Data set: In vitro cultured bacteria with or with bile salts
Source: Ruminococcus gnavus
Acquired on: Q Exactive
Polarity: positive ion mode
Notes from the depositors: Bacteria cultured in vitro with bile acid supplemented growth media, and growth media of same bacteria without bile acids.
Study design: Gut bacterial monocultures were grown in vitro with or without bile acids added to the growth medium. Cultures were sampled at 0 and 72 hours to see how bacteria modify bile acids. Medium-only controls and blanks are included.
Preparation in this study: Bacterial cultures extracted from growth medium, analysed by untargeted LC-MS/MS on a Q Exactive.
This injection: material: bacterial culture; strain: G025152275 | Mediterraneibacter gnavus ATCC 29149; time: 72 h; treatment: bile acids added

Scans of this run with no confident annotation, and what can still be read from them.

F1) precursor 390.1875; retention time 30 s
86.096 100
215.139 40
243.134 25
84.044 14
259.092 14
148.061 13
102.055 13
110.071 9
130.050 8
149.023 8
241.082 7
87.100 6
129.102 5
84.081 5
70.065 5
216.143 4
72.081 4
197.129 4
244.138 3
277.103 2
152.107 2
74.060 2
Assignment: [M+H]+ of C16H27N3O8; a weak lead is Leu-Glu-Glu, CC(C)CC(N)C(=O)NC(CCC(=O)O)C(=O)NC(CCC(=O)O)C(=O)O or something close to it.
Candidates for C16H27N3O8 [M+H]+, with the chance of each: Leu-Glu-Glu, CC(C)CC(N)C(=O)NC(CCC(=O)O)C(=O)NC(CCC(=O)O)C(=O)O (40%); Ile-Glu-Glu, CCC(C)C(N)C(=O)NC(CCC(=O)O)C(=O)NC(CCC(=O)O)C(=O)O (6%); none of these (54%)

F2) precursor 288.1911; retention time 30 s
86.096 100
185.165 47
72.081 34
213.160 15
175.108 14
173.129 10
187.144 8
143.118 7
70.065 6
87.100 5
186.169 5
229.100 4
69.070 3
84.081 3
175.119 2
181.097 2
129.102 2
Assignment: Neutral losses: C2H5NO2 to 213.160. [M+H]+ of C13H25N3O4; a weak lead is Ile-Val-Gly, CCC(C)C(N)C(=O)NC(C(=O)NCC(=O)O)C(C)C or something close to it.
Candidates for C13H25N3O4 [M+H]+, with the chance of each: Ile-Val-Gly, CCC(C)C(N)C(=O)NC(C(=O)NCC(=O)O)C(C)C (43%); Val-Ile-Gly, CCC(C)C(NC(=O)C(N)C(C)C)C(=O)NCC(=O)O (4%); none of these (53%)

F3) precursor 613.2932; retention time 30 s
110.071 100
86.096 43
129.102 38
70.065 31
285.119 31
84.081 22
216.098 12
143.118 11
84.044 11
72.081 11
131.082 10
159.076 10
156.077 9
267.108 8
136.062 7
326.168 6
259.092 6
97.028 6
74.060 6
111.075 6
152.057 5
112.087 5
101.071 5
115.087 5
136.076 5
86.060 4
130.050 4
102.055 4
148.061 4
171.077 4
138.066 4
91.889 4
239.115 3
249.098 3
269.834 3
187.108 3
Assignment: By mass alone: 143.118 C7H15N2O+, 129.102 C6H13N2O+, 110.071 C5H8N3+, 86.096 C5H12N+, 84.081 C5H10N+, 84.044 C4H6NO+, 72.081 C4H10N+, 70.065 C4H8N+. Tentative formulas, best first: C24H45N4O14+ (94% of fragment height).

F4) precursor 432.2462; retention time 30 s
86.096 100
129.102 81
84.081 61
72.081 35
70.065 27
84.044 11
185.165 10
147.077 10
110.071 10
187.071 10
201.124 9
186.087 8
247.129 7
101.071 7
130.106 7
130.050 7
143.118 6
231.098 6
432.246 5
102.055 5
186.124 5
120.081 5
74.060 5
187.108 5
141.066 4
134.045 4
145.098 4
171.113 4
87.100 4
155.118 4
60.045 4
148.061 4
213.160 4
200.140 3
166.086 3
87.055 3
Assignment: By mass alone: 147.077 C5H11N2O3+, 129.102 C6H13N2O+, 110.071 C5H8N3+, 86.096 C5H12N+, 84.081 C5H10N+, 84.044 C4H6NO+, 72.081 C4H10N+, 70.065 C4H8N+.

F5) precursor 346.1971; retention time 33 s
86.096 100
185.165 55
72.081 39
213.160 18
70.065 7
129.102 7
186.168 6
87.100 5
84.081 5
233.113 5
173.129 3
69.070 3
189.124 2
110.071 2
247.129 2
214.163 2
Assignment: Likely formula C15H27N3O6 ([M+H]+, ion C15H28N3O6+).
Candidates for C15H27N3O6 [M+H]+, with the chance of each: Val-Leu-Asp, CC(C)CC(NC(=O)C(N)C(C)C)C(=O)NC(CC(=O)O)C(=O)O (11%); Val-Ile-Asp, CCC(C)C(NC(=O)C(N)C(C)C)C(=O)NC(CC(=O)O)C(=O)O (5%); Leu-Val-Asp, CC(C)CC(N)C(=O)NC(C(=O)NC(CC(=O)O)C(=O)O)C(C)C (3%); none of these (81%)

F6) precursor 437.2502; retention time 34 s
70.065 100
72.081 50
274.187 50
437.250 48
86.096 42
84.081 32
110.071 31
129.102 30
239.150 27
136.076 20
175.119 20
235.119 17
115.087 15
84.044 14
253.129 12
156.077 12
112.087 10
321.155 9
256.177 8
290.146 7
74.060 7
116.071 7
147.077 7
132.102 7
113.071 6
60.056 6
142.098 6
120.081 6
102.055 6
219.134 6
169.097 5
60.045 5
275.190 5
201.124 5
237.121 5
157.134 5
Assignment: [M+H]+ of C20H32N6O5; a weak lead is Val-Arg-Tyr, CC(C)C(N)C(=O)NC(CCCN=C(N)N)C(=O)NC(Cc1ccc(O)cc1)C(=O)O or something close to it. Likely class: Polypeptides.
Candidates for C20H32N6O5 [M+H]+, with the chance of each: Val-Arg-Tyr, CC(C)C(N)C(=O)NC(CCCN=C(N)N)C(=O)NC(Cc1ccc(O)cc1)C(=O)O (38%); none of these (62%)

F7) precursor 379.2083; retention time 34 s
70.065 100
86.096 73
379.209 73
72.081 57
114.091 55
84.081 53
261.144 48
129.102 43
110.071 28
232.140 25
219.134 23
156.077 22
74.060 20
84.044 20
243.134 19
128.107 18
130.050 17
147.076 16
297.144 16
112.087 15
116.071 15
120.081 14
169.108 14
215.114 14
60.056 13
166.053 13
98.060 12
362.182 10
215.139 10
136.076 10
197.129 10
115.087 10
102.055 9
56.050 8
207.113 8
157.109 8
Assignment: Neutral losses: NH3 to 362.182. Likely Arg-Gly-Phe, NC(N)=NCCCC(N)C(=O)NCC(=O)NC(Cc1ccccc1)C(=O)O or a close isomer (C17H26N6O4, [M+H]+). Likely class: Polypeptides.
Candidates for C17H26N6O4 [M+H]+, with the chance of each: Arg-Gly-Phe, NC(N)=NCCCC(N)C(=O)NCC(=O)NC(Cc1ccccc1)C(=O)O (70%); Gly-Arg-Phe, NCC(=O)NC(CCCN=C(N)N)C(=O)NC(Cc1ccccc1)C(=O)O (3%); none of these (27%)

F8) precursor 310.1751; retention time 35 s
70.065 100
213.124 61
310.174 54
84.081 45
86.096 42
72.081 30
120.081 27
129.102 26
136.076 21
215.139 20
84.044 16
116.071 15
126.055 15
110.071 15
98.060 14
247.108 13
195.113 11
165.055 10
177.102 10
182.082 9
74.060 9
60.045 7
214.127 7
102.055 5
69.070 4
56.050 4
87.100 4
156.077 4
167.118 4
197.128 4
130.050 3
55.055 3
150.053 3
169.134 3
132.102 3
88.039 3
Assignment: By mass alone: 136.076 C8H10NO+, 129.102 C6H13N2O+, 120.081 C8H10N+, 86.096 C5H12N+, 84.081 C5H10N+, 84.044 C4H6NO+, 72.081 C4H10N+, 70.065 C4H8N+. Tentative formulas, best first: C15H24N3O4+ (100% of fragment height).

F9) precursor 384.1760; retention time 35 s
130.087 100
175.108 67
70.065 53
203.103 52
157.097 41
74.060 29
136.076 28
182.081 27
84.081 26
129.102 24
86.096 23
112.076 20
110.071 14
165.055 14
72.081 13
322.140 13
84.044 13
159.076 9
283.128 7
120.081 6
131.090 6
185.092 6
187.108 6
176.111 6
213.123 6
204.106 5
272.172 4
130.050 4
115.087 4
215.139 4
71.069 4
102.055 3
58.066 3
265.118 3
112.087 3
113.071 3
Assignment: Likely Thr-Thr-Tyr, CC(O)C(N)C(=O)NC(C(=O)NC(Cc1ccc(O)cc1)C(=O)O)C(C)O or a close isomer (C17H25N3O7, [M+H]+).
Candidates for C17H25N3O7 [M+H]+, with the chance of each: Thr-Thr-Tyr, CC(O)C(N)C(=O)NC(C(=O)NC(Cc1ccc(O)cc1)C(=O)O)C(C)O (72%); none of these (28%)

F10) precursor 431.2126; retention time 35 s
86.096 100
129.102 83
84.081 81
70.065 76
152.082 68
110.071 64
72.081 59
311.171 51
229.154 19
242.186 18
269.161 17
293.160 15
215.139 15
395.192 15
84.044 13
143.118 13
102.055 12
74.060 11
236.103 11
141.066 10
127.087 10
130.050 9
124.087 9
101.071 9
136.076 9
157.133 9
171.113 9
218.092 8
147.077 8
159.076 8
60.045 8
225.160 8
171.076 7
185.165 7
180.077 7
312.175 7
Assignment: Neutral losses: 2 H2O to 395.192, C6H10O5 to 269.161. Likely formula C18H30N4O8 ([M+H]+, ion C18H31N4O8+). This scan alone may not settle the call.

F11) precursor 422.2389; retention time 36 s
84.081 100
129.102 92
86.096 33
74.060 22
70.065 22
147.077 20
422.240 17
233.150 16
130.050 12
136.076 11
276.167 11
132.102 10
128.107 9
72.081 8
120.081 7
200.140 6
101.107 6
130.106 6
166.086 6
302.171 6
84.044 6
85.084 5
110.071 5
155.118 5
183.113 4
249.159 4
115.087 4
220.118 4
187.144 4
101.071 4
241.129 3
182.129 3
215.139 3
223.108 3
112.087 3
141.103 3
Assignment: Likely formula C20H31N5O5 ([M+H]+, ion C20H32N5O5+).

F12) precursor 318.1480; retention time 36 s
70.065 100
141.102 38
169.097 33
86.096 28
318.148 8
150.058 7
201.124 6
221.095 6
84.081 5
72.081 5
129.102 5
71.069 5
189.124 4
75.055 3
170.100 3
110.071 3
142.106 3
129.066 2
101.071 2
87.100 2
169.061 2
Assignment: [M+H]+ of C13H23N3O4S; a weak lead is Pro-Ala-Met, CSCCC(NC(=O)C(C)NC(=O)C1CCCN1)C(=O)O or something close to it.
Candidates for C13H23N3O4S [M+H]+, with the chance of each: Pro-Ala-Met, CSCCC(NC(=O)C(C)NC(=O)C1CCCN1)C(=O)O (54%); none of these (46%)

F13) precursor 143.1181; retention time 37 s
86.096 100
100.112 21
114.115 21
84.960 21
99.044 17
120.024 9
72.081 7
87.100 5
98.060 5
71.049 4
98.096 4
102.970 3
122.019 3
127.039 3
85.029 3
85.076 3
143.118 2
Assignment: Neutral losses: HNCO to 100.112. Tentative composition C7H15N2O+. This scan alone may not settle the call.

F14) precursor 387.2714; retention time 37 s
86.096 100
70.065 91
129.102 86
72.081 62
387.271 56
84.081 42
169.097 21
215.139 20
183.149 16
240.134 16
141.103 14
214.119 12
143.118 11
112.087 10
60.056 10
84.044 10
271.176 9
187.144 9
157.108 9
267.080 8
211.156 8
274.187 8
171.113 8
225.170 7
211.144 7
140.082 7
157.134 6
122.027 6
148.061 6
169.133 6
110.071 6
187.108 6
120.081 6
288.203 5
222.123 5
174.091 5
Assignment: [M+H]+ of C17H34N6O4; a weak lead is Ile-Arg-Val, CCC(C)C(N)C(=O)NC(CCCN=C(N)N)C(=O)NC(C(=O)O)C(C)C or something close to it.

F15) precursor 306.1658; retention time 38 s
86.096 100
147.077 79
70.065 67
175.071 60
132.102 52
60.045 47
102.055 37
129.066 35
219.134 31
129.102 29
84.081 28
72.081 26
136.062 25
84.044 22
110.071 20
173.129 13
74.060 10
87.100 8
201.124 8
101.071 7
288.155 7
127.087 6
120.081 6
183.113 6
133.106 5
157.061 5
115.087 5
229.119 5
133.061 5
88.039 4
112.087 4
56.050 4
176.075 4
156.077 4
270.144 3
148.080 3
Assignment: [M+H]+ of C12H23N3O6; a weak lead is Ser-Ser-Ile, CCC(C)C(NC(=O)C(CO)NC(=O)C(N)CO)C(=O)O or something close to it.
Candidates for C12H23N3O6 [M+H]+, with the chance of each: Ser-Ser-Leu, CC(C)CC(NC(=O)C(CO)NC(=O)C(N)CO)C(=O)O (30%); Ser-Ser-Ile, CCC(C)C(NC(=O)C(CO)NC(=O)C(N)CO)C(=O)O (17%); none of these (53%)

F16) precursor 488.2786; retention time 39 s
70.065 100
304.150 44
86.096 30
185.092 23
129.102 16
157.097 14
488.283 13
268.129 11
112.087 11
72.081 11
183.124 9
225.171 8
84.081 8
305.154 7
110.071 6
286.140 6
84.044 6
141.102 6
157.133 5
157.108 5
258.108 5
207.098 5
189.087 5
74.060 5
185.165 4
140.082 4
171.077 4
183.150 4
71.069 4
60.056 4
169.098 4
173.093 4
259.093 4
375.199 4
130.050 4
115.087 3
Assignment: By mass alone: 157.097 C7H13N2O2+, 129.102 C6H13N2O+, 112.087 C5H10N3+, 110.071 C5H8N3+, 86.096 C5H12N+, 84.081 C5H10N+, 72.081 C4H10N+, 70.065 C4H8N+.
